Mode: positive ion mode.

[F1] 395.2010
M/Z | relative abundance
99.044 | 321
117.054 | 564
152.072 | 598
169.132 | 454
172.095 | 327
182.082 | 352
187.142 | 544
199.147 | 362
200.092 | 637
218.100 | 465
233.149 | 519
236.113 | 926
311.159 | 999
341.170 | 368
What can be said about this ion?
Losses from the precursor: 3 H2O to 341.170, C6H10O5 to 233.149. Low-mass fragments fit 152.072 C8H10NO2+, 117.054 C5H9O3+. Ranked ion formulas (unconfirmed): C16H31N2O9+ 0.10. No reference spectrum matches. RT = 0.6 min

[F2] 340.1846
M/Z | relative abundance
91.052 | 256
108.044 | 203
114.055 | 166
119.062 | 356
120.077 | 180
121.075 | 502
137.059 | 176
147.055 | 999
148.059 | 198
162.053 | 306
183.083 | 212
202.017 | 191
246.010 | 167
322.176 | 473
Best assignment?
Low-mass fragments fit 114.055 C5H8NO2+. Ranked ion formulas (unconfirmed): C16H26N3O5+ 0.14. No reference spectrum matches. RT = 1.8 min

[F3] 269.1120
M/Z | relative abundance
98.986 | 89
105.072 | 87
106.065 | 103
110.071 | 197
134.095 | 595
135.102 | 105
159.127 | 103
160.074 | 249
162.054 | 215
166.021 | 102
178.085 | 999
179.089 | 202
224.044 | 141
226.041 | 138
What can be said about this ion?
Low-mass fragments fit 135.102 C6H15O3+, 106.065 C7H8N+. Ranked ion formulas (unconfirmed): C12H17N2O5+ 0.17. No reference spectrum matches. RT = 1.9 min

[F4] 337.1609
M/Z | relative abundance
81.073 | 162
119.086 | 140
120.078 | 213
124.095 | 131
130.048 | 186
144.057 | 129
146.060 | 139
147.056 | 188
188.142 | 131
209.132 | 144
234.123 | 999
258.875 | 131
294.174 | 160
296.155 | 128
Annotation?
Low-mass fragments fit 119.086 C9H11+. No confident formula. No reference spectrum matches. RT = 2.1 min

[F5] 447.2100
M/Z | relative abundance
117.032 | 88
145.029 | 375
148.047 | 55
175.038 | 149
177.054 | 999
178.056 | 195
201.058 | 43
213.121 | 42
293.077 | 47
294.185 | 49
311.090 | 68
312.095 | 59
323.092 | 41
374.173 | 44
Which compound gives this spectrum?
No confident formula. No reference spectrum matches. RT = 2.4 min

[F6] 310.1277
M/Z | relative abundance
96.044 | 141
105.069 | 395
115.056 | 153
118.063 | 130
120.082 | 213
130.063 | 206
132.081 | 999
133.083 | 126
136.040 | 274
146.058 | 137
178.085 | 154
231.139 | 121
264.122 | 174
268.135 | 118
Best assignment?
Losses from the precursor: CH2O2 to 264.122, C5H8O4 to 178.085, C6H12O6 to 130.063. Assigned ions: 132.081 C9H10N+, 105.069 C8H9+. Tentative composition C15H20NO6+. RT = 2.7 min

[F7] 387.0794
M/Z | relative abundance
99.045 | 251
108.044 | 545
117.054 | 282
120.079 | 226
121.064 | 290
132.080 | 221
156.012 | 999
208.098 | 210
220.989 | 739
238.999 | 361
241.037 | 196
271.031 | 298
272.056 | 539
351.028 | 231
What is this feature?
Tentative composition C14H19N4O5S2+. A better scan would help confirm this. RT = 2.9 min.
Chance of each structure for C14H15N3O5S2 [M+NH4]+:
  sulfadiasulfone, CC(=O)NS(=O)(=O)c1cc(N)ccc1S(=O)(=O)c1ccc(N)cc1, p=0.26
  none of these, p=0.74

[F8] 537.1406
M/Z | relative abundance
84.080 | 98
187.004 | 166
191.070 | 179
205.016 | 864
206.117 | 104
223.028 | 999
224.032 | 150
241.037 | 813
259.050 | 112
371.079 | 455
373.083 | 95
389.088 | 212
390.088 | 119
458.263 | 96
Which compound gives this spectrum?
Low-mass fragments fit 84.080 C5H10N+. No confident formula. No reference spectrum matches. RT = 2.9 min

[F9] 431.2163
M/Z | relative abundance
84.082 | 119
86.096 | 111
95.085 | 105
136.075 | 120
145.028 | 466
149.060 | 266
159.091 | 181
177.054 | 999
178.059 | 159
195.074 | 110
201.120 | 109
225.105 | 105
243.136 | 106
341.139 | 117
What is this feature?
Tentative composition C23H31N2O6+. A better scan would help confirm this. RT = 3.0 min

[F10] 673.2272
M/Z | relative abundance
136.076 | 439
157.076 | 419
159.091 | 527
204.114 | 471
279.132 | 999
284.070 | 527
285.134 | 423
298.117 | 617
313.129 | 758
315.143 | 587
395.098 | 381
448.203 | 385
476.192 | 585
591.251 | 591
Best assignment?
No confident formula. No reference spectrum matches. RT = 3.2 min

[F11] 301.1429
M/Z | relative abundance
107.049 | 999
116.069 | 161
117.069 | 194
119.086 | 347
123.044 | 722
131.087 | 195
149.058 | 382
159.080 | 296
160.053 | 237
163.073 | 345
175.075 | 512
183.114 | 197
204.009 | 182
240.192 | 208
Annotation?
Low-mass fragments fit 119.086 C9H11+. No confident formula. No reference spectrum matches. RT = 3.4 min

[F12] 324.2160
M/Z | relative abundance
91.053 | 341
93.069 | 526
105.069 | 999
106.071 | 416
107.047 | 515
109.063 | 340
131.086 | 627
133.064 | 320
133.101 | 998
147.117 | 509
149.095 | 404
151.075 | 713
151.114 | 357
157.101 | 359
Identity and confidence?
Fragment formulas: 151.075 C9H11O2+, 147.117 C11H15+, 133.101 C10H13+, 131.086 C10H11+, 105.069 C8H9+, 93.069 C7H9+. Tentative composition C18H30NO4+. RT = 3.7 min.
Chance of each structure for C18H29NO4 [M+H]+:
  JA-L-Ile, CCC=CCC1C(=O)CCC1CC(=O)NC(C(=O)O)C(C)CC, p=0.21
  CCC=CCC1C(=O)CCC1CC(=O)NC(CC(C)C)C(=O)O, p=0.05
  none of these, p=0.74

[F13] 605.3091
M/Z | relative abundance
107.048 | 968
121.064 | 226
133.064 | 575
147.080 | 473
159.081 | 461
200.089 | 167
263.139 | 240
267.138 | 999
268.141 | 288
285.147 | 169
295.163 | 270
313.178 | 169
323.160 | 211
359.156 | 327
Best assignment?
No confident formula. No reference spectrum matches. RT = 4.0 min

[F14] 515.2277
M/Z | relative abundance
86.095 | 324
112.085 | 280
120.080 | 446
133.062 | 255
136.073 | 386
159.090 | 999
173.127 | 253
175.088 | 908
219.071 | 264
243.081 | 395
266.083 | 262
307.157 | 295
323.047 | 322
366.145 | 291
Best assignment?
Likely NC(Cc1ccccc1)C(=O)NC(Cc1c[nH]c2ccccc12)C(=O)NC(Cc1ccc(O)cc1)C(=O)O or a close isomer (C29H30N4O5, [M+H]+). Likely class: Polypeptides. A better scan would help confirm this. RT = 4.1 min.
Chance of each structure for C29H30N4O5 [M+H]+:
  NC(Cc1ccccc1)C(=O)NC(Cc1c[nH]c2ccccc12)C(=O)NC(Cc1ccc(O)cc1)C(=O)O, p=0.72
  none of these, p=0.28

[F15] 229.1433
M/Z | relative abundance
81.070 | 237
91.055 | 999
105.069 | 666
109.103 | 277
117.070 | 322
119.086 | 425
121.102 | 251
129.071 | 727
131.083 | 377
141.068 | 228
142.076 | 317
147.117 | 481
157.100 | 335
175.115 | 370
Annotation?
Ion C12H21O4+, likely [M+H]+ of C12H20O4; structure open. RT = 4.3 min

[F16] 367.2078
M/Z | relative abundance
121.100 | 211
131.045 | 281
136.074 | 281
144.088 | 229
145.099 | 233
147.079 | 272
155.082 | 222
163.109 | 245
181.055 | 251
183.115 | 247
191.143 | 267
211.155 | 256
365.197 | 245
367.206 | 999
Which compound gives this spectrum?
Tentative composition C18H32NaO6+. A better scan would help confirm this. RT = 4.5 min

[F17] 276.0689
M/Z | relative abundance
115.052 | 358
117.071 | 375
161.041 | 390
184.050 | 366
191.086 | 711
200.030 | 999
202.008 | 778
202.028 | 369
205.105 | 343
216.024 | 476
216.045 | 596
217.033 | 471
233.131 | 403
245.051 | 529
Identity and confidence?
Peaks explained: 217.033 C12H9O2S+, 161.041 C10H9S+. Tentative composition C14H14NO3S+. RT = 4.5 min

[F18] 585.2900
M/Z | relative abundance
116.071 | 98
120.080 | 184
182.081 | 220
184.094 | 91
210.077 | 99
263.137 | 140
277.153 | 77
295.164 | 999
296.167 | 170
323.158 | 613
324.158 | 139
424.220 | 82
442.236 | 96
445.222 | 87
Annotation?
Assigned ions: 295.164 C15H23N2O4+, 182.081 C9H12NO3+. Ion C30H41N4O8+, likely [M+H]+ of C30H40N4O8; structure open. RT = 4.5 min

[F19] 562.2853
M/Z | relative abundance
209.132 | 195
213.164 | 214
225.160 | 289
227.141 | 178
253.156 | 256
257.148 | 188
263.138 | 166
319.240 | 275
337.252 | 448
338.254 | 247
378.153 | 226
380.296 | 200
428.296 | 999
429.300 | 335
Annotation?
No confident formula. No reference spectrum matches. RT = 4.8 min

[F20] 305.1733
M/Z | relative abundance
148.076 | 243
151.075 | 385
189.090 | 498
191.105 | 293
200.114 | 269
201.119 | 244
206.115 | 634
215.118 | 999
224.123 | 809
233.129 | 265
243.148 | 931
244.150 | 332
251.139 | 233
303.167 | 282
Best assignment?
Ion formula C18H25O4+; adduct and structure open. A better scan would help confirm this. Some main peaks are unassigned, so the spectrum may be mixed. RT = 4.8 min

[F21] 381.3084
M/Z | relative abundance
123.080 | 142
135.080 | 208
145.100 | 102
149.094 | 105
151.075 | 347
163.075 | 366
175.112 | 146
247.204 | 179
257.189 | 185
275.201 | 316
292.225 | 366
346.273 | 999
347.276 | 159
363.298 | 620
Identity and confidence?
Losses from the precursor: H2O to 363.298, H2O + NH3 to 346.273. Tentative composition C22H41N2O3+. A better scan would help confirm this. RT = 5.1 min

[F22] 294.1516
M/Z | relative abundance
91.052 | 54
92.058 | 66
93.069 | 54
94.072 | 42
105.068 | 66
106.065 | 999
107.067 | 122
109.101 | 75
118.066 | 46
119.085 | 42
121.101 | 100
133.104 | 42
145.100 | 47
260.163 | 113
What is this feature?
Losses from the precursor: H2S to 260.163. Ion C16H24NO2S+, likely [M+H]+ of C16H23NO2S; structure open. A better scan would help confirm this. RT = 6.0 min

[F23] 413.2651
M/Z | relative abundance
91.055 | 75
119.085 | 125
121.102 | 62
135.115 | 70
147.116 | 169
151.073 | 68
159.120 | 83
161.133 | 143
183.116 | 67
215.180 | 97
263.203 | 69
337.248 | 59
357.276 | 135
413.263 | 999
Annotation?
Tentative composition C24H38NaO4+. Likely class: Steroids and steroid derivatives. RT = 6.3 min.
Chance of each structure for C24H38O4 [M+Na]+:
  12-Ketolithocholic acid, CC(CCC(=O)O)C1CCC2C3CCC4CC(O)CCC4(C)C3CC(=O)C12C, p=0.27
  none of these, p=0.73

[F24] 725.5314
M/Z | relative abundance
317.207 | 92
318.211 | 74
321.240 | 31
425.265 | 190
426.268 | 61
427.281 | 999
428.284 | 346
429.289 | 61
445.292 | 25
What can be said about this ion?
Ranked ion formulas (unconfirmed): C40H73N2O9+ 0.09. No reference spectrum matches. RT = 6.7 min

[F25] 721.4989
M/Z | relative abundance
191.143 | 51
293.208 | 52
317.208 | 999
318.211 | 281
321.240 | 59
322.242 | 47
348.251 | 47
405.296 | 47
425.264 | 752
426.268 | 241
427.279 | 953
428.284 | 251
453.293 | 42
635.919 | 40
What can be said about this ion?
Ranked ion formulas (unconfirmed): C40H69N2O9+ 0.17. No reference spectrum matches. RT = 6.9 min

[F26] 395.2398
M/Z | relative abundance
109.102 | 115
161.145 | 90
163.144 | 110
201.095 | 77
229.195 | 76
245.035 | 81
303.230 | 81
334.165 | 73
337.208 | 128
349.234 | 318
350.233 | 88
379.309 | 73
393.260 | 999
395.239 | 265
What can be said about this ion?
Losses from the precursor: CH2O2 to 349.234. Low-mass fragments fit 109.102 C8H13+. No confident formula. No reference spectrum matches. RT = 6.9 min

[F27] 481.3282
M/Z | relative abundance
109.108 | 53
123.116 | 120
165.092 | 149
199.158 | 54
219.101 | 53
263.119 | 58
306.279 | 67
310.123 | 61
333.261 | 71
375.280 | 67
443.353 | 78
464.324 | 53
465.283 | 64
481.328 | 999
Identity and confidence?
No confident formula. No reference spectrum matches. RT = 7.4 min

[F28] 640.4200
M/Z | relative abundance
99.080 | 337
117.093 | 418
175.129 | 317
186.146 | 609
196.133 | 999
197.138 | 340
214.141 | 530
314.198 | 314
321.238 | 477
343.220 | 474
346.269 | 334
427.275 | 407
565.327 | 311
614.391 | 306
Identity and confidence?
Peaks explained: 321.238 C15H33N2O5+, 196.133 C11H18NO2+. [M+H]+ of C33H57N3O9; best candidate, uncertain: Enniatin B, CC(C)C1OC(=O)C(C(C)C)N(C)C(=O)C(C(C)C)OC(=O)C(C(C)C)N(C)C(=O)C(C(C)C)OC(=O)C(C(C)C)N(C)C1=O. Likely class: Peptidomimetics. RT = 7.4 min.
Chance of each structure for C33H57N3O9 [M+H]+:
  Enniatin B, CC(C)C1OC(=O)C(C(C)C)N(C)C(=O)C(C(C)C)OC(=O)C(C(C)C)N(C)C(=O)C(C(C)C)OC(=O)C(C(C)C)N(C)C1=O, p=0.58
  Verticilide B1, CCCCCC1OC(=O)C(C)N(C)C(=O)C(CCCCC)OC(=O)C(C)N(C)C(=O)C(CCCCC)OC(=O)C(C)N(C)C1=O, p=0.11
  none of these, p=0.31

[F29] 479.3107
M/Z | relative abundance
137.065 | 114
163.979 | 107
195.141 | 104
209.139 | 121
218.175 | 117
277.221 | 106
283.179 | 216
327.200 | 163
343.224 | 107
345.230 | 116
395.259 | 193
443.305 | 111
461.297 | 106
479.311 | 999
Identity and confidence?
Losses from the precursor: H2O to 461.297. Tentative composition C29H44NaO4+. A better scan would help confirm this. RT = 7.6 min

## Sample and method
Species: Mus musculus
Mass spectrometer: maXis
Method: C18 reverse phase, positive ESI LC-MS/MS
Time: day after treatment: d8
Treatment stage: Post-treatment
Treatment: drinking water only (control)
Material: feces
Accession: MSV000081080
